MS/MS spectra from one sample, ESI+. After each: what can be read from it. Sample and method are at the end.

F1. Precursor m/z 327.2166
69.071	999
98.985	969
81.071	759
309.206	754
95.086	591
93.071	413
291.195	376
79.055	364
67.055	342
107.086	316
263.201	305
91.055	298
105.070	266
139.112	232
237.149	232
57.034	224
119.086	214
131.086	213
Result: Best ion formula, uncertain: C18H31O5+. Energy setting: 27.5.
Assigned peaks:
m/z 309.206 C18H29O4+ (H2O lost)
m/z 263.201 C17H27O2+ (CH2O2 + H2O lost)
m/z 237.149 C14H21O3+ (C4H10O2 lost)
m/z 139.112 C9H15O+
m/z 131.086 C10H11+
m/z 119.086 C9H11+
m/z 107.086 C8H11+
m/z 105.070 C8H9+
m/z 95.086 C7H11+
m/z 93.071 C7H9+
m/z 91.055 C7H7+
m/z 81.071 C6H9+
m/z 79.055 C6H7+
m/z 69.071 C5H9+
m/z 67.055 C5H7+
m/z 57.034 C3H5O+

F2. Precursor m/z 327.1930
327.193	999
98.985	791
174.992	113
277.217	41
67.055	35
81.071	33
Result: Tentative formulas, best first: C14H32O6P+ 0.37. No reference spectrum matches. Energy setting: 27.5.

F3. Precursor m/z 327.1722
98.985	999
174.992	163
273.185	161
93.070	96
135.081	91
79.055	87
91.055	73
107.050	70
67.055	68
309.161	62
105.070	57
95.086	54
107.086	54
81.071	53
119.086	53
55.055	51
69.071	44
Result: Tentative formulas, best first: C17H28O4P+ 0.73; C18H28ClO3+ 0.16. The first would be C17H27O4P as [M+H]+. Assuming C17H28O4P+: fragments: 135.081 C9H11O+, 119.086 C9H11+, 107.086 C8H11+, 107.050 C7H7O+, 105.070 C8H9+, 98.985 H4O4P+, 95.086 C7H11+, 93.070 C7H9+, 91.055 C7H7+, 81.071 C6H9+, 79.055 C6H7+, 69.071 C5H9+, 67.055 C5H7+, 55.055 C4H7+. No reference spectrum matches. Energy setting: 27.5.

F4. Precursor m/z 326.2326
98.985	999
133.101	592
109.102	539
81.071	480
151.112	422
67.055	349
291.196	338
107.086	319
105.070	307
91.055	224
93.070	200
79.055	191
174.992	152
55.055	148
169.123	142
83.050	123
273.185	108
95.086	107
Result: C18H32NO4+; most likely C18H28O4 as [M+NH4]+. No structure assigned. Energy setting: 27.5.
Assigned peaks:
m/z 291.196 C18H27O3+ (H2O + NH3 lost)
m/z 169.123 C10H17O2+
m/z 151.112 C10H15O+
m/z 133.101 C10H13+
m/z 109.102 C8H13+
m/z 107.086 C8H11+
m/z 105.070 C8H9+
m/z 95.086 C7H11+
m/z 93.070 C7H9+
m/z 91.055 C7H7+
m/z 83.050 C5H7O+
m/z 81.071 C6H9+
m/z 79.055 C6H7+
m/z 67.055 C5H7+
m/z 55.055 C4H7+

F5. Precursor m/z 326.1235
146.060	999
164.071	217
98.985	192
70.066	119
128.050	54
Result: C15H20NO7+; most likely C15H19NO7 as [M+H]+. No structure assigned. Energy setting: 27.5.
Assigned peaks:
m/z 164.071 C9H10NO2+
m/z 146.060 C9H8NO+
m/z 128.050 C9H6N+
m/z 70.066 C4H8N+

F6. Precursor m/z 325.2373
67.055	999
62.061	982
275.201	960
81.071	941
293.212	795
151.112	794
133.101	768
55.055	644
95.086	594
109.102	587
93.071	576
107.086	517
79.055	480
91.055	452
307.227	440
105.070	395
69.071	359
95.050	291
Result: C19H33O4+; most likely C19H32O4 as [M+H]+. No structure assigned. Energy setting: 27.5.
Assigned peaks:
m/z 307.227 C19H31O3+ (H2O lost)
m/z 293.212 C18H29O3+ (CH4O lost)
m/z 275.201 C18H27O2+ (CH6O2 lost)
m/z 151.112 C10H15O+
m/z 133.101 C10H13+
m/z 109.102 C8H13+
m/z 107.086 C8H11+
m/z 105.070 C8H9+
m/z 95.086 C7H11+
m/z 95.050 C6H7O+
m/z 93.071 C7H9+
m/z 91.055 C7H7+
m/z 81.071 C6H9+
m/z 79.055 C6H7+
m/z 69.071 C5H9+
m/z 67.055 C5H7+
m/z 55.055 C4H7+

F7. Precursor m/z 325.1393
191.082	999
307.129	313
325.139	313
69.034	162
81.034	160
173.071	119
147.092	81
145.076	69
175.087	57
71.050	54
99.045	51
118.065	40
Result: [M+H]+ of C15H20N2O6, probably Quinoxalinedione + 2Methyl +, Cc1cc2[nH]c(=O)c(=O)n(CC(O)C(O)C(O)CO)c2cc1C. Class: Diazanaphthalenes. Energy setting: 27.5.
Structure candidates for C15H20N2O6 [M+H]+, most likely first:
Quinoxalinedione + 2Methyl +, Cc1cc2[nH]c(=O)c(=O)n(CC(O)C(O)C(O)CO)c2cc1C: 83%
something else: 17%
Assigned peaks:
m/z 325.139 C15H21N2O6+ precursor
m/z 307.129 C15H19N2O5+ (H2O lost)
m/z 191.082 C10H11N2O2+ from *n1c(=O)c(=O)[nH]c2cc(C)c(C)cc21
m/z 175.087 C10H11N2O+
m/z 173.071 C10H9N2O+
m/z 147.092 C9H11N2+
m/z 145.076 C9H9N2+
m/z 118.065 C8H8N+
m/z 99.045 C5H7O2+
m/z 81.034 C5H5O+
m/z 71.050 C4H7O+
m/z 69.034 C4H5O+

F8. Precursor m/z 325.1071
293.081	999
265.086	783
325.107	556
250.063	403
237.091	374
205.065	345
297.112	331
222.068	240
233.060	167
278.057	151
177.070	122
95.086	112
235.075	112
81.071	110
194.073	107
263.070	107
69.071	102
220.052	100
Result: Ion formula C19H17O5+; adduct and structure open. Energy setting: 27.5.
Structure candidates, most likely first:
Vitexdoin c, COc1cc(-c2c(C=O)ccc3cc(OC)c(O)cc23)ccc1O as [M+H]+: 15%
Decarboxylated 8,5'-diferulic acid, COc1cc(C=Cc2cc(C=CC(=O)O)cc(OC)c2O)ccc1O as [M+H-H2O]+: 6%
Vitexdoin b, COc1cc(-c2cc(C=O)cc3ccc(O)c(OC)c23)ccc1O as [M+H]+: 5%
something else: 74%
Assigned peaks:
m/z 325.107 C19H17O5+ precursor
m/z 297.112 C18H17O4+ (CO lost)
m/z 278.057 C17H10O4+•
m/z 265.086 C17H13O3+ (C2H4O2 lost)
m/z 263.070 C17H11O3+ (C2H6O2 lost)
m/z 250.063 C16H10O3+•
m/z 237.091 C16H13O2+ (C3H4O3 lost)
m/z 235.075 C16H11O2+ (C3H6O3 lost)
m/z 233.060 C16H9O2+ (C3H8O3 lost)
m/z 222.068 C15H10O2+•
m/z 220.052 C15H8O2+•
m/z 205.065 C15H9O+
m/z 194.073 C14H10O+•
m/z 177.070 C14H9+
m/z 95.086 C7H11+
m/z 81.071 C6H9+
m/z 69.071 C5H9+

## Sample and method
Study organism: Boehmeria nivea
MS platform: Q Exactive
Study: Reference metabolome of Boehmeria nivea, several tissues, redundant spectra removed
